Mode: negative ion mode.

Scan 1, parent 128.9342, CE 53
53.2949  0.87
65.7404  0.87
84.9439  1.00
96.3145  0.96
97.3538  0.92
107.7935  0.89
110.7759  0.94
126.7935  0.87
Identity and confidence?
Reads as inorganic or metal-containing ion. This scan alone may not settle the call. Estimated probability 0.78. The spectrum may be mixed. It comes off at 911 s.

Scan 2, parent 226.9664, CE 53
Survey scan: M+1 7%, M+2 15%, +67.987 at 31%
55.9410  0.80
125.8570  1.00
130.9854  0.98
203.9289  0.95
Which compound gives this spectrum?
Reads as inorganic or metal-containing ion. Estimated probability 0.65. It comes off at 898 s.

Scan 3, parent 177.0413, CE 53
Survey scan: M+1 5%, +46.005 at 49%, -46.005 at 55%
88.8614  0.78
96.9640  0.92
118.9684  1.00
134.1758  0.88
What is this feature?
Tentative composition C7H5N4O2-. This ion alone may not settle the call. Some main peaks are unassigned, so the spectrum may be mixed. It comes off at 901 s.

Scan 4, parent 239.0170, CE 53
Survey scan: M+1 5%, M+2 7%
64.9524  0.55 <HS2->
71.9919  0.36 <C2H2NS->
74.0073  1.00 <C2H4NS->
112.0516  0.33
120.0140  0.52
148.0116  0.36
Which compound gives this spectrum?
[M-H]- of C6H12N2O4S2, probably Cystine, NC(CSSCC(N)C(=O)O)C(=O)O. Estimated probability 0.90. It comes off at 918 s.
Ranked candidates for C6H12N2O4S2 [M-H]-: 0.90 Cystine, NC(CSSCC(N)C(=O)O)C(=O)O; 0.10 something else

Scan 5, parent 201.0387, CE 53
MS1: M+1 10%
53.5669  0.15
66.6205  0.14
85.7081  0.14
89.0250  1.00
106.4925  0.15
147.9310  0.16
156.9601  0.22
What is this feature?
Tentative composition C7H6N4NaO2-. This ion alone may not settle the call. Estimated probability 0.83. It comes off at 911 s.

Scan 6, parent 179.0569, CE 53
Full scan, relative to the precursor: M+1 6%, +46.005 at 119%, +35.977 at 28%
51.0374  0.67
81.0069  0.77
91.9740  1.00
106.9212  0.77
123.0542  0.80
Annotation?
Tentative composition C7H7N4O2-. Some main peaks are unassigned, so the spectrum may be mixed. It comes off at 911 s.

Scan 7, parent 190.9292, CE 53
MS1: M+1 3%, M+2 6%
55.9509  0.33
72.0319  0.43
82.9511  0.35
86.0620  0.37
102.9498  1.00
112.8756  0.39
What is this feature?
Reads as inorganic or metal-containing ion. Estimated probability 0.65. It comes off at 910 s.

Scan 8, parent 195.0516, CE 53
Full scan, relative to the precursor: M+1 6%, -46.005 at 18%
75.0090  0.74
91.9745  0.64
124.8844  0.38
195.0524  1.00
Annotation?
Tentative composition C7H7N4O3-. This scan alone may not settle the call. It comes off at 911 s.

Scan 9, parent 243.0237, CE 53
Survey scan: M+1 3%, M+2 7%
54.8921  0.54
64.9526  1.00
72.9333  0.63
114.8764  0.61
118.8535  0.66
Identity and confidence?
Reads as inorganic or metal-containing ion. Estimated probability 0.65. It comes off at 921 s.

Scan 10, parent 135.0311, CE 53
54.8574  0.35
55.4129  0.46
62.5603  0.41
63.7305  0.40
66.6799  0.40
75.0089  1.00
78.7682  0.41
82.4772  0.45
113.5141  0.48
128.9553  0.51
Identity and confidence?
Tentative composition C5H3N4O-. This scan alone may not settle the call. The spectrum may be mixed. It comes off at 911 s.

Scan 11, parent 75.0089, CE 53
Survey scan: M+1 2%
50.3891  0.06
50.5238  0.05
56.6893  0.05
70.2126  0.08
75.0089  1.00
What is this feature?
Composition C2H3O3-; not identified further. This scan alone may not settle the call. It comes off at 900 s.

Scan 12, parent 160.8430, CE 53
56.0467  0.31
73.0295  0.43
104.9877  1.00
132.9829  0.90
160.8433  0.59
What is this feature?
Reads as inorganic or metal-containing ion. Estimated probability 0.80. The spectrum may be mixed. It comes off at 921 s.

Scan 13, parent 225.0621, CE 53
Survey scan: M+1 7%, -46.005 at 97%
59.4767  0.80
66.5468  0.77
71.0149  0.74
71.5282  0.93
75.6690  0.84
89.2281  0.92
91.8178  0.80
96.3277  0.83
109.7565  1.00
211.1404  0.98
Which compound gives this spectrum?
Tentative composition C8H9N4O4-. This ion alone may not settle the call. Some main peaks are unassigned, so the spectrum may be mixed. It comes off at 920 s.

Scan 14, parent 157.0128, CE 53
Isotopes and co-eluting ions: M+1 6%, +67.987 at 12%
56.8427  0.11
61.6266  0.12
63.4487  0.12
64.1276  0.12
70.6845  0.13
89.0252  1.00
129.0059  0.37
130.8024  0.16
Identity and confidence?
Tentative composition C5H2N4NaO-. This ion alone may not settle the call. Some main peaks are unassigned, so the spectrum may be mixed. It comes off at 901 s.

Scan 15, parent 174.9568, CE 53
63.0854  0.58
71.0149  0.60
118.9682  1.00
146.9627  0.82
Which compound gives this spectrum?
Reads as inorganic or metal-containing ion. This scan alone may not settle the call. Estimated probability 0.78. It comes off at 901 s.

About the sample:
Organism: Rattus norvegicus
Instrument: Thermo Q Exactive Orbitrap
Study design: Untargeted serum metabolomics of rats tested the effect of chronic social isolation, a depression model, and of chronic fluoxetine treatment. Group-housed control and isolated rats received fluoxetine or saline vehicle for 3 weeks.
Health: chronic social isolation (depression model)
Treatment: vehicle (saline)
Material: serum
Time: 3 weeks treatment
Sample: group: Chronic social isolation
Data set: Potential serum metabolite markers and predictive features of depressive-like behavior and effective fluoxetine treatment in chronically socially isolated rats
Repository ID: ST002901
